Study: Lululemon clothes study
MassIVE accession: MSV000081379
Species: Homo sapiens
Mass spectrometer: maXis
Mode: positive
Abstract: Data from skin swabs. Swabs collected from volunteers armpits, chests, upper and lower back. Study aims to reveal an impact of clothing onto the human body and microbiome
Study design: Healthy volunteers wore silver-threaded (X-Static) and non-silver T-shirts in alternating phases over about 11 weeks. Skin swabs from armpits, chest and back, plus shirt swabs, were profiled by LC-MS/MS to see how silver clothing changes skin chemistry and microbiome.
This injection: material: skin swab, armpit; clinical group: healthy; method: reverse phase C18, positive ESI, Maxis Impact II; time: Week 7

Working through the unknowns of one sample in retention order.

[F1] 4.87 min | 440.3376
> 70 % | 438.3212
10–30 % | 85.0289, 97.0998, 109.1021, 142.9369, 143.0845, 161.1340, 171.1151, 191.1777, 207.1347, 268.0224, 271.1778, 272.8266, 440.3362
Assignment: Candidate ion formulas, none certain: C25H46NO5+ 0.59. Under C25H46NO5+: main product ions: 191.1777 C14H23+, 171.1151 C13H15+, 161.1340 C12H17+, 143.0845 C11H11+, 109.1021 C8H13+, 97.0998 C7H13+, 85.0289 C4H5O2+.

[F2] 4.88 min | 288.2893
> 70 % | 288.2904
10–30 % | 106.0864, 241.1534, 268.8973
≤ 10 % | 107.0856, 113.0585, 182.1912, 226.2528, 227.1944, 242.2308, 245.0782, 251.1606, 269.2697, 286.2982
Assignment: Ion formula probably C17H38NO2+.

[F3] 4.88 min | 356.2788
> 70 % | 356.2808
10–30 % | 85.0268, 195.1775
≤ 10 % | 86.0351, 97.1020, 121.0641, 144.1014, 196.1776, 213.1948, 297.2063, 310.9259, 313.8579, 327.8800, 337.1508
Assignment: Ion formula probably C20H38NO4+.

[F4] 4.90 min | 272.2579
> 70 % | 254.2483 [C16H32NO+]
10–30 % | 236.2357 [C16H30N+], 255.2521
≤ 10 % | 79.0509, 95.0879, 104.0716 [C4H10NO2+], 111.1147, 125.0962 [C8H13O+], 135.1187 [C10H15+], 195.0581, 224.2315, 231.9318, 240.9959, 256.2540
Assignment: Ion C16H34NO2+, likely [M+H]+ of C16H33NO2; structure open. This scan alone may not settle the call. (p = 0.75)

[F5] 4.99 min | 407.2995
> 70 % | 157.1227 [C9H17O2+]
30–70 % | 407.3011 [C21H43O7+ (precursor)]
10–30 % | 99.0806 [C6H11O+], 101.0945 [C6H13O+], 117.0917 [C6H13O2+], 158.1259, 189.1622 [C14H21+], 215.1640 [C12H23O3+], 251.1855 [C12H27O5+]
≤ 10 % | 115.0735 [C6H11O2+], 175.1334 [C9H19O3+], 193.1297, 272.9317, 376.1636
Assignment: Ion C21H43O7+, likely [M+H]+ of C21H42O7; structure open. Likely class: Organooxygen compounds. This scan alone may not settle the call. (p = 0.85).
Ranked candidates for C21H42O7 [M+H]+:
C=CCOCC(C)OCC(C)OCC(C)OCC(C)OCC(C)OCC(C)O, p=41%
something else, p=59%

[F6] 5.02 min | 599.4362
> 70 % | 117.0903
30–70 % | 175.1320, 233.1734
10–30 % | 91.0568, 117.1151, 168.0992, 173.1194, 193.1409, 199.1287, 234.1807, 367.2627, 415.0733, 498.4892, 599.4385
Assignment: [M+H]+ of C30H62O11; best candidate, uncertain: PPG (10), CC(O)COC(C)COC(C)COC(C)COC(C)COC(C)COC(C)COC(C)COC(C)COC(C)CO.

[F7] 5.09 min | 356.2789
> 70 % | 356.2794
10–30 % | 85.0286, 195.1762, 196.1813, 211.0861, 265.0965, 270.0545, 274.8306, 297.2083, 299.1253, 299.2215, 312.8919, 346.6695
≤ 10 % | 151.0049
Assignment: A weak lead: CAR 13:1, C20H38NO4, [M]+.

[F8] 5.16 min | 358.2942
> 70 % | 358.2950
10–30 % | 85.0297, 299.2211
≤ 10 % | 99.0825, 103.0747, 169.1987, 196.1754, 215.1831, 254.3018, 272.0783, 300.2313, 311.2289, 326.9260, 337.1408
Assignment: Ion formula probably C20H40NO4+.

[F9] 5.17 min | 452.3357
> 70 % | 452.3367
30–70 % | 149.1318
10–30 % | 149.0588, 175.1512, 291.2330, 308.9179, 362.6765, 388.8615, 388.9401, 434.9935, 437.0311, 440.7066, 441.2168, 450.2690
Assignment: Ion formula probably C26H46NO5+. This scan alone may not settle the call. Much of the strong signal is not assigned to this ion.

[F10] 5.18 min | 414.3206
> 70 % | 414.3230 [C23H44NO5+ (precursor)]
30–70 % | 119.0860 [C9H11+]
≤ 10 % | 85.0280 [C4H5O2+], 95.0844 [C7H11+], 97.1021 [C7H13+], 107.0844 [C8H11+], 111.0418, 133.0641 [C9H9O+], 135.0824 [C9H11O+], 137.1310 [C10H17+], 144.1016 [C7H14NO2+], 145.0479 [C6H9O4+], 147.0674, 412.3057
Assignment: Ion formula probably C23H44NO5+. (p = 0.88)

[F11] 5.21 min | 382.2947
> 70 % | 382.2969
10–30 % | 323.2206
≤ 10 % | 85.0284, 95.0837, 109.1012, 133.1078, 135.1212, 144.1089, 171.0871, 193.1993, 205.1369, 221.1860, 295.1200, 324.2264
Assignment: Ion formula probably C22H40NO4+.

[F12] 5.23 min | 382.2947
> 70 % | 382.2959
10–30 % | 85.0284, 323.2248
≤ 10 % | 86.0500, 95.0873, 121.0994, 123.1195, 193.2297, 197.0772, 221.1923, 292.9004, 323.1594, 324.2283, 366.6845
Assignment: Ion formula probably C22H40NO4+.

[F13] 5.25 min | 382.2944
> 70 % | 382.2957 [C22H40NO4+ (precursor)]
10–30 % | 323.2206 [C19H31O4+]
≤ 10 % | 85.0294 [C4H5O2+], 95.0855 [C7H11+], 105.0592, 109.1006 [C8H13+], 144.0986, 165.1555, 197.0794 [C10H13O4+], 221.1934, 239.1987 [C15H27O2+], 324.2185 [C18H30NO4+], 324.2381, 364.2321
Assignment: Ion formula probably C22H40NO4+. Likely class: Fatty Acyls. (p = 0.63)

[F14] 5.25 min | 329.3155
> 70 % | 268.2634 [C17H34NO+]
30–70 % | 329.3174 [C19H41N2O2+ (precursor)]
10–30 % | 269.2669
≤ 10 % | 270.2693
Assignment: Ion C19H41N2O2+, likely [M+H]+ of C19H40N2O2; structure open. This scan alone may not settle the call. (p = 0.84).
Ranked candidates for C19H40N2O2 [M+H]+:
N,N-dimethyl-3-(tetradecanoylamino)propan-1-amine oxide, CCCCCCCCCCCCCC(=O)NCCC[N+](C)(C)[O-], p=33%
6-(2-hydroxyethylamino)-N-undecylhexanamide, CCCCCCCCCCCNC(=O)CCCCCNCCO, p=3%
something else, p=64%

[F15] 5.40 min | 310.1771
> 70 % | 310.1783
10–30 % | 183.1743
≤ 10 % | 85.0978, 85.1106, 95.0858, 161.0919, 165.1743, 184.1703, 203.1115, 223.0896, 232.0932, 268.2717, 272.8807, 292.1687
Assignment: Ion formula probably C18H25NNaO2+. This ion alone may not settle the call.

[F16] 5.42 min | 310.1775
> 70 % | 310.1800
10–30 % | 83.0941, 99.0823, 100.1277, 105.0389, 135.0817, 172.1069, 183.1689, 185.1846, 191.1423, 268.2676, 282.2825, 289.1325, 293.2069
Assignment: Ion formula probably C18H25NNaO2+. This ion alone may not settle the call.

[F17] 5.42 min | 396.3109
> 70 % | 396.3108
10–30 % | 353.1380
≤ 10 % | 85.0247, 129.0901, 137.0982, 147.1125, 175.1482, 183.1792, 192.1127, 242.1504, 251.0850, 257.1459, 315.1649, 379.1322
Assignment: Ion formula probably C23H42NO4+. This scan alone may not settle the call.

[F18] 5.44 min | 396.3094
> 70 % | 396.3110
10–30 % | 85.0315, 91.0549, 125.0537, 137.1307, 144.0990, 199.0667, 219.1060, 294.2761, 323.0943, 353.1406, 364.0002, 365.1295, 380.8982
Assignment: Ion formula probably C23H42NO4+. Much of the strong signal is not assigned to this ion.

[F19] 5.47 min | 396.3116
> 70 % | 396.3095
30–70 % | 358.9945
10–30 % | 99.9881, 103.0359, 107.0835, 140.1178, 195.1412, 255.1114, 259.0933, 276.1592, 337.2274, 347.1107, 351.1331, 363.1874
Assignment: Ion formula probably C23H42NO4+. This scan alone may not settle the call. Much of the strong signal is not assigned to this ion.

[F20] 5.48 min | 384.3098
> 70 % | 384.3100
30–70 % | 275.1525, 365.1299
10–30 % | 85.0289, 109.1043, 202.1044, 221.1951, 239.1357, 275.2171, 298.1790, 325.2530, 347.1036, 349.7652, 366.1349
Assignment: Ion formula probably C22H42NO4+. This scan alone may not settle the call. Much of the strong signal is not assigned to this ion.

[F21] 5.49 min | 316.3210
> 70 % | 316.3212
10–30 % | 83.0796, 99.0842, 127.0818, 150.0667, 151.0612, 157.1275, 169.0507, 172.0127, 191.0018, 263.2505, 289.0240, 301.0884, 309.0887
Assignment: Ion formula probably C19H42NO2+. This scan alone may not settle the call. Much of the strong signal is not assigned to this ion.

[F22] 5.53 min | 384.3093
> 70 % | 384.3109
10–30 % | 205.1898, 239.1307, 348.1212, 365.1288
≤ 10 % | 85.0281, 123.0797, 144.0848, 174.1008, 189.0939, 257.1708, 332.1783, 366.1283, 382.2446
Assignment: Ion formula probably C22H42NO4+. This scan alone may not settle the call.

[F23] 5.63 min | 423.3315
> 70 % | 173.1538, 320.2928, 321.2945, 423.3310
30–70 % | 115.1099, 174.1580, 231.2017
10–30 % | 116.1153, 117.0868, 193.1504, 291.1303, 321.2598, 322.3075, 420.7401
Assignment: Ion formula probably C22H47O7+. Much of the strong signal is not assigned to this ion.

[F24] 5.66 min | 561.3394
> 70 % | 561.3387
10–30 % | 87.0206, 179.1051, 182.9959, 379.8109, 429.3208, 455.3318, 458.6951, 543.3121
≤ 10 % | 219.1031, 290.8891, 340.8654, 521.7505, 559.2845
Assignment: Ion formula probably C27H54KO9+. This ion alone may not settle the call.

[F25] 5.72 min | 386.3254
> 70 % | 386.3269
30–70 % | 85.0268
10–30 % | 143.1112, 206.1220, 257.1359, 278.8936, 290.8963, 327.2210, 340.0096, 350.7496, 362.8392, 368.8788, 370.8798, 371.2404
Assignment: Ion formula probably C22H44NO4+. This scan alone may not settle the call. Much of the strong signal is not assigned to this ion.

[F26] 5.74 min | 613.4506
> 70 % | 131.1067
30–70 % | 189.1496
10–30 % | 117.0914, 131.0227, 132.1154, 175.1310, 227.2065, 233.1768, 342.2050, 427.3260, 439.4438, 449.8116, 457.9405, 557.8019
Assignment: Ion formula probably C31H65O11+. This scan alone may not settle the call.

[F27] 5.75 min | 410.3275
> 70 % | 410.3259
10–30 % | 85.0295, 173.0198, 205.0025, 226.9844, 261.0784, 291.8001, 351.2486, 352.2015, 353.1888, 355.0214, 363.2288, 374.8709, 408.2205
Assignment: Ion formula probably C24H44NO4+. This scan alone may not settle the call. Much of the strong signal is not assigned to this ion.

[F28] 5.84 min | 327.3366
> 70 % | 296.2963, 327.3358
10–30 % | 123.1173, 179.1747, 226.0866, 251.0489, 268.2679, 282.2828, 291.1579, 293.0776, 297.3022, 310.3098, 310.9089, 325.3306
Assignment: Ion formula probably C20H43N2O+.

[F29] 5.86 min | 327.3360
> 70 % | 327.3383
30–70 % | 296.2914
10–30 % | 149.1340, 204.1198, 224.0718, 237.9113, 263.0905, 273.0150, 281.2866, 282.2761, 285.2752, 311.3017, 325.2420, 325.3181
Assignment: Precursor loses C2H7N to 282.2761. Candidate ion formulas, none certain: C20H43N2O+ 0.42.
